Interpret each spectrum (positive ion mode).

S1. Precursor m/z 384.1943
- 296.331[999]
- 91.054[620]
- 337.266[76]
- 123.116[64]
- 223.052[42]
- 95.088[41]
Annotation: Ion formula C24H27NNaO2+; adduct and structure open. Another ion of the same compound would help confirm this. Some main peaks are unassigned, so the spectrum may be mixed. Elutes at 8.1 min.

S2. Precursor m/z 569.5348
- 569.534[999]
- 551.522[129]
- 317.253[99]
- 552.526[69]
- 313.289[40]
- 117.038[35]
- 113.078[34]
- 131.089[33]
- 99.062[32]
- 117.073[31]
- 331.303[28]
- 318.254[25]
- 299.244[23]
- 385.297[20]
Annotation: No confident formula. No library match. Elutes at 8.4 min.

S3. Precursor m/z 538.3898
- 397.370[999] = C25H49O3+
- 104.108[478] = C5H14NO+
- 184.074[320] = C5H15NO4P+
- 398.373[311]
- 366.376[130]
- 399.376[99]
- 282.281[92] = C18H36NO+
- 105.112[79]
- 367.378[79]
- 355.073[73]
- 536.476[61]
- 86.096[45] = C5H12N+
- 395.220[44] = C18H36O7P+
- 224.069[38]
Annotation: Best ion formula, uncertain: C27H57NO7P+. A better scan would help confirm this. Confidence 0.51. Elutes at 8.5 min.

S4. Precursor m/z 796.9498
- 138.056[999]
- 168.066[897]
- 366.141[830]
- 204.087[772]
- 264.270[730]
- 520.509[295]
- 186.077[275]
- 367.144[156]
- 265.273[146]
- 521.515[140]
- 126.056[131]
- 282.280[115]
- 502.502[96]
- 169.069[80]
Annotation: Small ions: 168.066 C8H10NO3+, 138.056 C7H8NO2+, 126.056 C6H8NO2+. No confident formula. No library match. Elutes at 8.7 min.

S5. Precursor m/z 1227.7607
- 366.142[999] = C14H24NO10+
- 168.066[351] = C8H10NO3+
- 204.088[234] = C8H14NO5+
- 520.510[178]
- 138.056[171] = C7H8NO2+
- 367.145[144]
- 264.271[103]
- 186.077[56] = C8H12NO4+
- 521.516[53]
- 682.565[48]
- 844.615[30]
- 368.148[30]
Annotation: Tentatively CCCCCCCCCCCCCC=CC(O)C(COC1OC(CO)C(OC2OC(CO)C(OC3OC(CO)C(O)C(O)C3NC(C)=O)C(OC3OC(CO)C(O)C(O)C3O)C2O)C(O)C1O)NC(=O)CCCCCCCCCCCCCCC or a related isomer (C60H110N2O23, [M+H]+). Confidence 0.52. Elutes at 9.0 min.

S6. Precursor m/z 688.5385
- 264.270[999] = C18H34N+
- 490.464[288] = C32H60NO2+
- 236.239[250]
- 508.473[221] = C32H62NO3+
- 252.269[195] = C17H34N+
- 265.274[182]
- 282.279[140] = C18H36NO+
- 491.466[137]
- 478.463[108] = C31H60NO2+
- 224.239[84] = C15H30N+
- 492.478[74] = C32H62NO2+
- 670.526[67] = C38H72NO8+
- 509.477[60]
- 244.228[50] = C14H30NO2+
Annotation: Tentatively the lipid HexCer 32:1;O3 (C38H73NO9, [M+H]+). Confidence 0.66. Elutes at 9.1 min.

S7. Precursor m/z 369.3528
- 326.253[999]
- 147.118[944] = C11H15+
- 161.133[629] = C12H17+
- 369.354[515] = precursor
- 109.102[407] = C8H13+
- 135.117[348] = C10H15+
- 133.102[319] = C10H13+
- 175.149[273] = C13H19+
- 95.088[255]
- 327.253[241]
- 119.087[186] = C9H11+
- 81.071[183] = C6H9+
- 149.134[179]
- 215.182[172]
Annotation: Ion formula C27H45+; adduct and structure open. Class: Steroids and steroid derivatives. Confidence 0.99. Elutes at 9.2 min.
Candidates, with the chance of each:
- Cholesterol, CC(C)CCCC(C)C1CCC2C3CC=C4CC(O)CCC4(C)C3CCC12C as [M+H-H2O]+, p=0.11
- CC(C)CCCC(C)C1CCC2C3C=CC4=CCCCC4(C)C3CCC12C as [M+H]+, p=0.08
- Allocholesterol, CC(C)CCCC(C)C1CCC2C3CCC4=CC(O)CCC4(C)C3CCC12C as [M+H-H2O]+, p=0.05
- Cholesta-3,5-diene, CC(C)CCCC(C)C1CCC2C3CC=C4C=CCCC4(C)C3CCC12C as [M+H]+, p=0.04
- not listed, p=0.72

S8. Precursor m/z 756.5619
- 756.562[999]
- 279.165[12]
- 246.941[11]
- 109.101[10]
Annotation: Ion formula C40H79NNaO10+; adduct and structure open. Another ion of the same compound would help confirm this. Elutes at 9.3 min.

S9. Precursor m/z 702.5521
- 250.255[999] = C17H32N+
- 262.254[497] = C18H32N+
- 264.271[357]
- 263.259[287]
- 504.480[270] = C33H62NO2+
- 248.939[175]
- 238.256[160]
- 511.403[141]
- 522.492[136]
- 251.257[128]
- 227.129[127] = C12H19O4+
- 164.922[125]
- 519.494[119] = C38H63+
- 355.076[103]
Annotation: Likely the lipid HexCer 33:1;O3 (C39H75NO9, [M+H]+). Confidence 0.76. Elutes at 9.4 min.

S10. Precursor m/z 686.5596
- 250.254[999] = C17H32N+
- 545.454[301]
- 264.270[232] = C18H34N+
- 251.258[214]
- 506.493[164] = C33H64NO2+
- 546.461[147]
- 268.266[117]
- 238.252[106]
- 668.551[71] = C39H74NO7+
- 164.921[65]
- 507.498[64]
- 669.548[59]
- 490.507[53]
- 252.263[49]
Annotation: Best ion formula, uncertain: C39H76NO8+. A better scan would help confirm this. Confidence 0.66. Elutes at 9.6 min.

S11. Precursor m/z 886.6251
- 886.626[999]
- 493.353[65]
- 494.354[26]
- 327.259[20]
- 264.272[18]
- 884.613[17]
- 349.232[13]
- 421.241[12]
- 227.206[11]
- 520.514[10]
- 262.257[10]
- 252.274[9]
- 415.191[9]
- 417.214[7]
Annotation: Ion formula C46H89NNaO13+; adduct and structure open. Another ion of the same compound would help confirm this. Elutes at 9.7 min.

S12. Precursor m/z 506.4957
- 250.253[999] = C17H32N+
- 264.268[272]
- 268.265[151] = C17H34NO+
- 238.255[136]
- 251.257[125]
- 504.441[69]
- 282.281[64] = C18H36NO+
- 123.043[47]
- 237.224[44]
- 252.269[44] = C17H34N+
- 97.102[43] = C7H13+
- 269.269[40]
- 109.100[39]
- 503.415[38]
Annotation: Best ion formula, uncertain: C33H64NO2+. Another ion of the same compound would help confirm this. Confidence 0.73. Elutes at 10.5 min.

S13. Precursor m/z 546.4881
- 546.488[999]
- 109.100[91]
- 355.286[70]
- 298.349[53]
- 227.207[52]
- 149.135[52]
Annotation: Ion formula C33H65NNaO3+; adduct and structure open. Another ion of the same compound would help confirm this. Elutes at 10.5 min.

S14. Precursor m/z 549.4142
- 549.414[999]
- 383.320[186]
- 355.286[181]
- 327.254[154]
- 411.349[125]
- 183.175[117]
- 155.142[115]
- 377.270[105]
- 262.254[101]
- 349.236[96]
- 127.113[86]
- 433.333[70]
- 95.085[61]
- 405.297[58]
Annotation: Ion formula C31H58NaO6+; adduct and structure open. A better scan would help confirm this. Elutes at 10.5 min.

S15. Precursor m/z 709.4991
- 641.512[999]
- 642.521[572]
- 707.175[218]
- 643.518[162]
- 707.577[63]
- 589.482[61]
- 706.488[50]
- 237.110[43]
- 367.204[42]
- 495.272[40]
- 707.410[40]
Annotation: Candidate ion formulas, none certain: C42H70NaO7+ 0.13. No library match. Elutes at 11.2 min.

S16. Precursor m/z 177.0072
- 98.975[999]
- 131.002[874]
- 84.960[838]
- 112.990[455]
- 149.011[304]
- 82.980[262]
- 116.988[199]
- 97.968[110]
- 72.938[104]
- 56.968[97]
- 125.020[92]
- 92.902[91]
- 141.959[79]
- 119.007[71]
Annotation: Reads as calcium adduct ion (CaC4H9O5+). Confidence 0.95. Elutes at 12.4 min.

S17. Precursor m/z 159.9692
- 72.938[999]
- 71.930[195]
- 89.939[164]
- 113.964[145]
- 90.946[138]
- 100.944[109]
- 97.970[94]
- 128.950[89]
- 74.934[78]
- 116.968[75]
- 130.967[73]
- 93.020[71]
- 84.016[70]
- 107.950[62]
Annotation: Likely inorganic or metal-containing ion. Confidence 0.80. Elutes at 12.4 min.

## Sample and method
Organism: Homo sapiens
Instrument: maXis
Material: saliva
Extract: methanol
Time: time point 5
Data set: SEED - Saliva Metabolomics
